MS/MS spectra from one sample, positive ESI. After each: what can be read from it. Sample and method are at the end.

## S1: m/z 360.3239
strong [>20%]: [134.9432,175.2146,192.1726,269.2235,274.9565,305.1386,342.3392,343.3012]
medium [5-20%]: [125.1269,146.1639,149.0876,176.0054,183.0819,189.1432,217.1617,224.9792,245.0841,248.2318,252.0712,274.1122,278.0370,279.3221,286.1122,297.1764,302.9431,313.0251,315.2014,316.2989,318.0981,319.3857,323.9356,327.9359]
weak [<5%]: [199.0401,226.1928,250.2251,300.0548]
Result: The ion is C22H43NNaO+. This ion alone may not settle the call. Retention time: 2306 s.

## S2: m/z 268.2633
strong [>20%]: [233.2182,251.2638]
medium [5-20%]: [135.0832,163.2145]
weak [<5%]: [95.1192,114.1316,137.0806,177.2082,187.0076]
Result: The ion is C17H34NO+. A better scan would help confirm this. Much of the strong signal is not assigned to this ion. Retention time: 2311 s.

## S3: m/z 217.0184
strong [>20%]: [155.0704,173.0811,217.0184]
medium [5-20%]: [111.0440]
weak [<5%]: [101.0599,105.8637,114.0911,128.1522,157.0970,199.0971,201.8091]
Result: By mass alone: 111.0440 C6H7O2+. Formula: undetermined. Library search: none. Retention time: 2306 s.

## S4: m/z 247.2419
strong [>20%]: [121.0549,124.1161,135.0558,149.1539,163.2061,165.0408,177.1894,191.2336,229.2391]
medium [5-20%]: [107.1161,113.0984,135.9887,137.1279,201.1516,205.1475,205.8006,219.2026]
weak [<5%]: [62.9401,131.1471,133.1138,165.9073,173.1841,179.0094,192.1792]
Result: The ion is C18H31+. A better scan would help confirm this. Much of the strong signal is not assigned to this ion. Retention time: 2310 s.

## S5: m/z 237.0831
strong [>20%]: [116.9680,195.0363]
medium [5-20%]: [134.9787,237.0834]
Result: Likely calcium adduct ion: CaC8H21O3S+. Retention time: 2333 s.

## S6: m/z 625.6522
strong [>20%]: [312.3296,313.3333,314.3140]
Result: Best ion formula, uncertain: C40H83N2O2+. The selected precursor is its M+2 isotope peak. Retention time: 2336 s.

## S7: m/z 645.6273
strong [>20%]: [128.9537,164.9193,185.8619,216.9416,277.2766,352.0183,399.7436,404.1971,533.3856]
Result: Best ion formula, uncertain: C40H82N2NaO2+. This ion alone may not settle the call. Retention time: 2330 s.

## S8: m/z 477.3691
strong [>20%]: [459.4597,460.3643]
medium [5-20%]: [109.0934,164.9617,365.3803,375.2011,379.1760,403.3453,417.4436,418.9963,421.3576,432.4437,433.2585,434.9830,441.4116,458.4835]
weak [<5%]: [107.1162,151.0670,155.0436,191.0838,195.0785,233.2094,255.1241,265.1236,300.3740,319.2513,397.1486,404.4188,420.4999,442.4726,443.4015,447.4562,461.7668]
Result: Best ion formula, uncertain: C28H49N2O4+. A better scan would help confirm this. Retention time: 2335 s.

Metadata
Organism: Homo sapiens
MS platform: LTQ Orbitrap Velos
Study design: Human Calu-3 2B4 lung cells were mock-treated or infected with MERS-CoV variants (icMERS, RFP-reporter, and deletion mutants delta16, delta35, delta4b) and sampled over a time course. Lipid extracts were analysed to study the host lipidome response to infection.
Material: Calu-3 2B4 cells
Treatment: mock infection
Time: 12 hours
Method: lipidomics, positive mode
Project: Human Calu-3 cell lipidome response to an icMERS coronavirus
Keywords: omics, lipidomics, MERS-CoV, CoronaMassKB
